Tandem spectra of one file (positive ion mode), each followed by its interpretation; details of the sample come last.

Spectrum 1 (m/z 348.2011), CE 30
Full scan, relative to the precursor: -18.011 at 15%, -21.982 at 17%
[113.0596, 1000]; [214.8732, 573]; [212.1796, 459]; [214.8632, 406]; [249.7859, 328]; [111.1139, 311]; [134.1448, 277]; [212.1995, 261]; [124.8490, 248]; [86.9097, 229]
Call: [M+NH4]+ of C16H26O7; best candidate, uncertain: Tetraethylene glycol dimethacrylate, C=C(C)C(=O)OCCOCCOCCOCCOC(=O)C(=C)C. Much of the strong signal is not assigned to this ion. Elutes at 40 s.

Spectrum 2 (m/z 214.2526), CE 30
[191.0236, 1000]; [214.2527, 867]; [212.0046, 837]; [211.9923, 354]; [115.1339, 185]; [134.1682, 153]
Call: Tentative composition C14H32N+. Much of the strong signal is not assigned to this ion. The spectrum may be mixed. Elutes at 38 s.

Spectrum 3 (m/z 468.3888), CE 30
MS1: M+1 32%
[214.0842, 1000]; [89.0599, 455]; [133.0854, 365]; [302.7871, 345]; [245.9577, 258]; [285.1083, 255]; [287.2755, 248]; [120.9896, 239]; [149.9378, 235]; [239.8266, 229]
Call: Tentative composition C24H54NO7+. Elutes at 34 s.

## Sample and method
Acquired on: Thermo Q Exactive HF-X Orbitrap
Preparation in this study: Cells treated 24 h, MTBE/methanol lipid extraction with SPLASH LIPIDOMIX internal standard; reversed phase C30 LC, Q Exactive HF-X, polarity switching, MS 200-1400 m/z.
Run type: pooled QC
Method: data-dependent MS2, positive mode
This injection: chromatography: Reversed phase; Thermo Accucore C30 (150 x 2.1mm,2.6um); material: Hep3B Cells
Title: Hep3B PNPLA3 wild type and PNPLA3(I148M) lipidomics
